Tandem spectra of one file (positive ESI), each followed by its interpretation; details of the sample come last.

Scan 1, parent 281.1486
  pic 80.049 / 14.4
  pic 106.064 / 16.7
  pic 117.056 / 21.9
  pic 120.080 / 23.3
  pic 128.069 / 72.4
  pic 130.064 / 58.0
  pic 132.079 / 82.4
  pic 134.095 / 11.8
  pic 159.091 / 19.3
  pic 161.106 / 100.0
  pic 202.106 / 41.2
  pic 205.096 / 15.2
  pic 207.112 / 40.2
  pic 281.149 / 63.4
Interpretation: Tentative formulas, best first: C14H21N2O4+ 0.76. Top candidate: [M+H]+ of C14H20N2O4. If C14H21N2O4+: peaks explained: 207.112 C11H15N2O2+, 205.096 C11H13N2O2+, 202.106 C9H16NO4+, 134.095 C9H12N+, 128.069 C6H10NO2+, 120.080 C8H10N+, 106.064 C7H8N+, 80.049 C5H6N+. tR 22 s.

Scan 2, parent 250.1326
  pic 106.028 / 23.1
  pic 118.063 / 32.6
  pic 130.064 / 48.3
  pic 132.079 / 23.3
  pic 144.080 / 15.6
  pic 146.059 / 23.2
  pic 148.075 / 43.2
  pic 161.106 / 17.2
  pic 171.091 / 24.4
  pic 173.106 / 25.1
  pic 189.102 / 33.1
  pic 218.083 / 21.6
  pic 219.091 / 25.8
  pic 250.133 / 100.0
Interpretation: Losses from the precursor: CH5N to 219.091. tR 25 s.

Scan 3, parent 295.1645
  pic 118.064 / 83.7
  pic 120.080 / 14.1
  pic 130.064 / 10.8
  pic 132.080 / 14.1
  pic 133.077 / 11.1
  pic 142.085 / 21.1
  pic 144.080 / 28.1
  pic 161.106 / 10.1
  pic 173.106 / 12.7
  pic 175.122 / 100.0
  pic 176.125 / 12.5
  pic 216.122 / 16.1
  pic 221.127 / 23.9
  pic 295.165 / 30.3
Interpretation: Small ions: 142.085 C7H12NO2+, 120.080 C8H10N+, 118.064 C8H8N+. Tentative formulas, best first: C15H23N2O4+ 0.10. tR 27 s.

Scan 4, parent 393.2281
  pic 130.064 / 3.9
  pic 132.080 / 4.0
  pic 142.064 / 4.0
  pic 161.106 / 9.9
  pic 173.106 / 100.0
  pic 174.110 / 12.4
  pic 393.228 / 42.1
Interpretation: No annotation. tR 25 s.

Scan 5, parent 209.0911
  pic 78.033 / 18.6 <C5H4N+ (*c1cccnc1)>
  pic 80.049 / 15.5 <C5H6N+ (*c1cccnc1)>
  pic 106.028 / 100.0 <C6H4NO+ (*C(=O)c1cccnc1)>
  pic 107.031 / 7.2
  pic 108.043 / 81.8 <C6H6NO+ (*C(=O)c1cccnc1)>
  pic 109.046 / 5.4
  pic 111.031 / 15.4 <C5H5NO2+•>
  pic 124.038 / 11.6 <C6H6NO2+ loss of C4H7NO>
  pic 137.070 / 21.1 <C7H9N2O+ (*N(C)C(=O)c1cccnc1)>
  pic 149.070 / 9.7 <C8H9N2O+ (*CN(C)C(=O)c1cccnc1)>
  pic 209.091 / 28.5 <C10H13N2O3+ precursor>
Interpretation: [M+H]+ of C10H12N2O3, probably 3-[methyl(pyridine-3-carbonyl)amino]propanoic acid, CN(CCC(=O)O)C(=O)c1cccnc1. Likely class: Pyridines and derivatives. tR 28 s.
Ranked candidates for C10H12N2O3 [M+H]+: 3-[methyl(pyridine-3-carbonyl)amino]propanoic acid, CN(CCC(=O)O)C(=O)c1cccnc1 (74%); something else (26%)

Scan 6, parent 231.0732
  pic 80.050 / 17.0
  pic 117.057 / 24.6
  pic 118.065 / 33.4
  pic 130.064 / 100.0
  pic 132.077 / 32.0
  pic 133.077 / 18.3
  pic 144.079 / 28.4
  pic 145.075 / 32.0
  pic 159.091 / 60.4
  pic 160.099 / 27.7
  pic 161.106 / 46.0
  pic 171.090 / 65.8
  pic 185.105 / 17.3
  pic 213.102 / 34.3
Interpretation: Ion formula C10H12N2NaO3+; adduct and structure open. This ion alone may not settle the call. tR 29 s.

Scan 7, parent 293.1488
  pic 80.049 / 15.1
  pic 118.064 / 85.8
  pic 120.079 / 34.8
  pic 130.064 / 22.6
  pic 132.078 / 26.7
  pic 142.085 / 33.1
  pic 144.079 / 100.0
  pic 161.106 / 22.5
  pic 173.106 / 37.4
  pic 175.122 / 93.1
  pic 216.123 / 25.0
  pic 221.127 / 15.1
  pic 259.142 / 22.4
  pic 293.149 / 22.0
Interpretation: Small ions: 142.085 C7H12NO2+, 120.079 C8H10N+, 118.064 C8H8N+, 80.049 C5H6N+. Possible markers: 120.079 (phenylalanine immonium). Tentative formulas, best first: C15H21N2O4+ 0.10. tR 30 s.

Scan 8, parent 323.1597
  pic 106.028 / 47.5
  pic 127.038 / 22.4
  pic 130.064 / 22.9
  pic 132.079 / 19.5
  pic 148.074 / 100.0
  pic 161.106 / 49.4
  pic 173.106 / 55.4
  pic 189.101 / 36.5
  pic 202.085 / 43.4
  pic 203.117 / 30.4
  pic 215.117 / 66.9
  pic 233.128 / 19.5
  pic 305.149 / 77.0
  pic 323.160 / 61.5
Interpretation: Losses from the precursor: H2O to 305.149. Small ions: 127.038 C6H7O3+. tR 25 s.

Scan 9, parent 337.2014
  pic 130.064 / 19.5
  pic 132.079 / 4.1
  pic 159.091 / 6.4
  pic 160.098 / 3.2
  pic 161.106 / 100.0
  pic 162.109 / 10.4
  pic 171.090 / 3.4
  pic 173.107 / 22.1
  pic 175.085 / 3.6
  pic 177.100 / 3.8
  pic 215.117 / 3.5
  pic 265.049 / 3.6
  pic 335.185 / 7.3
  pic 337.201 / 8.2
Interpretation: No confident match or formula. tR 28 s.

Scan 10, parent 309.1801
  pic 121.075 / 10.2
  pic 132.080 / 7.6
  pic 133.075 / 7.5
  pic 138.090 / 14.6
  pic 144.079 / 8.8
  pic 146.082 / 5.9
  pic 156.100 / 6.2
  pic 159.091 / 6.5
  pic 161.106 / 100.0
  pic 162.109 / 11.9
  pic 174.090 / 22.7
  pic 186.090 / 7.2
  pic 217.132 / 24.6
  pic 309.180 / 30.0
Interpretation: Small ions: 156.100 C8H14NO2+, 138.090 C8H12NO+, 133.075 C8H9N2+, 121.075 C7H9N2+. tR 31 s.

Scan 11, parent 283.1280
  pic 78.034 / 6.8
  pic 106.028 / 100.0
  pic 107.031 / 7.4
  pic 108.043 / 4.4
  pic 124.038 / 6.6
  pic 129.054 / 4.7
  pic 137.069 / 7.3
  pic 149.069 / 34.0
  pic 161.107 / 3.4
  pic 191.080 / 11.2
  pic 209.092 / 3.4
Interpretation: Small ions: 78.034 C5H4N+. Tentative formulas, best first: C13H19N2O5+ 0.09. tR 30 s.

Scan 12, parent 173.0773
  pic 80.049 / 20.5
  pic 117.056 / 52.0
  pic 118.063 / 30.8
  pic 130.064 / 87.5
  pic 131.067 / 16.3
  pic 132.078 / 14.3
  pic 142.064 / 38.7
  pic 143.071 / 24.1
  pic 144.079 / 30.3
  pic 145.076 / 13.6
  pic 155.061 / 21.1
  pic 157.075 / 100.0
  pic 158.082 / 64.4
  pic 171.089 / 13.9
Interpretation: Small ions: 80.049 C5H6N+. tR 25 s.

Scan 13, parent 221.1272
  pic 106.028 / 34.3 <C6H4NO+>
  pic 106.064 / 25.0 <C7H8N+>
  pic 117.056 / 30.4 <C8H7N+•>
  pic 118.064 / 46.3 <C8H8N+>
  pic 130.064 / 100.0
  pic 132.079 / 37.1
  pic 142.086 / 41.6 <C7H12NO2+ (*C1CCCN1C(=O)COC)>
  pic 144.080 / 24.1
  pic 145.075 / 23.4 <C9H9N2+ loss of C3H8O2>
  pic 147.090 / 39.2 <C9H11N2+ (*N1CCCC1c1cccnc1)>
  pic 159.090 / 29.8
  pic 160.074 / 60.2 <C10H10NO+ loss of C2H7NO>
  pic 161.071 / 20.3
  pic 161.105 / 42.2
Interpretation: [M+H]+ of C12H16N2O2, probably 2-methoxy-1-(2-pyridin-3-ylpyrrolidin-1-yl)ethanone, COCC(=O)N1CCCC1c1cccnc1. tR 21 s.
Ranked candidates for C12H16N2O2 [M+H]+: 2-methoxy-1-(2-pyridin-3-ylpyrrolidin-1-yl)ethanone, COCC(=O)N1CCCC1c1cccnc1 (72%); something else (28%)

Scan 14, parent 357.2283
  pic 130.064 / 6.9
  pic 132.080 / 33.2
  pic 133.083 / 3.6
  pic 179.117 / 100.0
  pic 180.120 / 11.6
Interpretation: Possibly a dimer of the ion at 179.117. tR 17 s.

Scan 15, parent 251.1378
  pic 118.064 / 61.2 <C8H8N+>
  pic 121.075 / 37.0 <C7H9N2+>
  pic 130.064 / 100.0
  pic 132.077 / 45.5
  pic 133.076 / 50.9 <C8H9N2+>
  pic 146.059 / 84.3 <C9H8NO+>
  pic 147.091 / 43.2 <C9H11N2+>
  pic 159.091 / 65.7
  pic 160.098 / 41.2 <C10H12N2+•>
  pic 161.106 / 71.1
  pic 173.106 / 42.5
  pic 177.101 / 37.4 <C10H13N2O+ loss of C3H6O2>
  pic 249.122 / 42.4
  pic 251.138 / 65.6 <C13H19N2O3+ precursor>
Interpretation: Likely formula C13H18N2O3 ([M+H]+, ion C13H19N2O3+). tR 21 s.

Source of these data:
Species: Mus musculus
MS platform: maXis
Study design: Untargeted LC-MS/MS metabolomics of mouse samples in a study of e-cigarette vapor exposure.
Sample metadata: extract: methanol; method: C18 reversed-phase UHPLC, positive mode, maXis Impact
Project: SEED - - E-cig
Repository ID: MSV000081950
